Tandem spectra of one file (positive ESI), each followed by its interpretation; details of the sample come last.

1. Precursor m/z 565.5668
above 50% of base peak: [282.278 [C18H36NO+]; 310.309 [C20H40NO+]]
20-50%: [281.295 [C18H37N2+]; 283.282; 299.305 [C18H39N2O+]; 309.326 [C20H41N2+]; 327.337 [C20H43N2O+]]
5-20%: [89.060; 311.313; 565.566 [precursor]]
below 5%: [87.044; 133.086; 215.128; 300.308; 328.340]
-> [M+H]+ of C36H72N2O2; a weak lead is N-[2-(hexadecanoylamino)ethyl]octadecanamide, CCCCCCCCCCCCCCCCCC(=O)NCCNC(=O)CCCCCCCCCCCCCCC or something close to it. Class: Fatty Acyls. Eluted at 9.6 min.
Structure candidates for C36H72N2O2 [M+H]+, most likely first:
  43% N-[2-(hexadecanoylamino)ethyl]octadecanamide, CCCCCCCCCCCCCCCCCC(=O)NCCNC(=O)CCCCCCCCCCCCCCC
  57% not listed

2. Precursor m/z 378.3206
above 50% of base peak: [89.060; 151.097 [C6H15O4+]; 338.342]
20-50%: [85.101 [C6H13+]; 87.044 [C4H7O2+]; 97.101 [C7H13+]; 133.086; 153.074; 179.092 [C7H15O5+]]
5-20%: [81.070 [C6H9+]; 83.086 [C6H11+]; 93.070 [C7H9+]; 95.086 [C7H11+]; 97.065 [C6H9O+]; 107.070 [C4H11O3+]; 109.101 [C8H13+]; 111.117 [C8H15+]; 121.101 [C9H13+]; 123.117 [C9H15+]; 135.117 [C10H15+]; 161.081 [C7H13O4+]; 177.112; 195.122 [C8H19O5+]; 265.199; 303.306; 321.315; 333.298 [C19H41O4+ (CH3NO lost)]; 378.322 [precursor]]
-> Tentative composition C20H44NO5+. Eluted at 9.6 min.

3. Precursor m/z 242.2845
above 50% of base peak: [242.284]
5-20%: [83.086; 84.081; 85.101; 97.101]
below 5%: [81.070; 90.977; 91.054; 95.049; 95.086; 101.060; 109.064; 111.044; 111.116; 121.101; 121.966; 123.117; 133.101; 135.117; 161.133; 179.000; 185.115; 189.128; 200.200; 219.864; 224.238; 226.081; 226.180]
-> Tentative composition C16H36N+. Eluted at 9.6 min.

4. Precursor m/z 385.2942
above 50% of base peak: [87.044 [C4H7O2+]; 115.039 [C5H7O3+]; 207.102 [C12H15O3+]]
20-50%: [121.065 [C8H9O+]; 125.023 [C6H5O3+]; 143.034 [C6H7O4+]; 177.128 [C12H17O+]; 263.164]
5-20%: [81.070 [C6H9+]; 89.060; 91.054 [C7H7+]; 95.086 [C7H11+]; 101.060 [C5H9O2+]; 109.101 [C8H13+]; 111.044 [C6H7O2+]; 121.966; 127.112 [C8H15O+]; 129.055 [C6H9O3+]; 133.086; 147.065 [C6H11O4+]; 161.045 [C6H9O5+]; 163.076 [C10H11O2+]; 217.122; 313.163; 324.325; 368.389; 385.292 [precursor]]
below 5%: [125.096 [C8H13O+]]
-> Tentative composition C22H41O5+. This ion alone may not settle the call. Eluted at 9.6 min.

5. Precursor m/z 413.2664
above 50% of base peak: [413.267 [precursor]]
20-50%: [81.070 [C6H9+]; 83.086 [C6H11+]; 89.060; 91.054 [C7H7+]; 103.039 [C4H7O3+]; 123.117 [C9H15+]; 155.143 [C10H19O+]; 185.154 [C11H21O2+]; 301.140 [C16H22NaO4+]]
5-20%: [85.101 [C6H13+]; 87.044 [C4H7O2+]; 95.086 [C7H11+]; 97.101 [C7H13+]; 101.060 [C5H9O2+]; 109.101 [C8H13+]; 115.075 [C6H11O2+]; 121.966; 133.086; 144.982; 149.060 [C9H9O2+]; 186.157; 203.164 [C11H23O3+]; 214.180; 270.242; 271.153]
below 5%: [189.015 [C8H6NaO4+]; 215.165 [C12H23O3+]]
-> [M+Na]+ of C24H38O4; a weak lead is Dioctyl Phthalate, CCCCCCCCOC(=O)c1ccccc1C(=O)OCCCCCCCC or something close to it. Class: Benzene and substituted derivatives. A better scan would help confirm this. Eluted at 9.5 min.
Structure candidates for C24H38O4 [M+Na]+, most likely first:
  57% Dioctyl Phthalate, CCCCCCCCOC(=O)c1ccccc1C(=O)OCCCCCCCC
  6% Diisooctyl phthalate, CC(C)CCCCCOC(=O)c1ccccc1C(=O)OCCCCCC(C)C
  37% not listed

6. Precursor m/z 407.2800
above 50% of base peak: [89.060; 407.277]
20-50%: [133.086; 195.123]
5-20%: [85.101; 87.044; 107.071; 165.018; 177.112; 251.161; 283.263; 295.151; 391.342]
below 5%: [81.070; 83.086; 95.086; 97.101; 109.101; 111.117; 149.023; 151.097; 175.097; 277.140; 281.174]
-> Formula candidates: C24H39O5+, score 0.42. Eluted at 9.6 min.

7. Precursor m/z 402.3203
above 50% of base peak: [115.039 [C5H7O3+]; 123.965; 127.112 [C8H15O+]; 143.034 [C6H7O4+]]
20-50%: [121.966; 125.023 [C6H5O3+]; 146.980; 161.045 [C6H9O5+]]
5-20%: [89.060; 101.060 [C5H9O2+]; 105.954; 109.101 [C8H13+]; 111.044 [C6H7O2+]; 128.115; 129.018 [C5H5O4+]; 129.055 [C6H9O3+]; 133.086; 144.982; 147.065 [C6H11O4+]; 164.967; 185.082 [C9H13O4+]; 255.159]
below 5%: [97.029 [C5H5O2+]; 101.023 [C4H5O3+]; 162.969; 207.027; 235.058; 261.146]
-> Likely formula C22H40O5 ([M+NH4]+, ion C22H44NO5+). A better scan would help confirm this. Eluted at 9.6 min.

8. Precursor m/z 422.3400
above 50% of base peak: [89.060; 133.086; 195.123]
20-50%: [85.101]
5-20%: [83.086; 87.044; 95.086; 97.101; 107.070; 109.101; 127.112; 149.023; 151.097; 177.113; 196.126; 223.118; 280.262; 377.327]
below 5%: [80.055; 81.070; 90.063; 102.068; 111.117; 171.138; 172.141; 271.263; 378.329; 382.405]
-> Unknown. Eluted at 9.5 min.

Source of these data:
Instrument: Q Exactive
This injection: run type: blank
Data set: ONR RatStudy
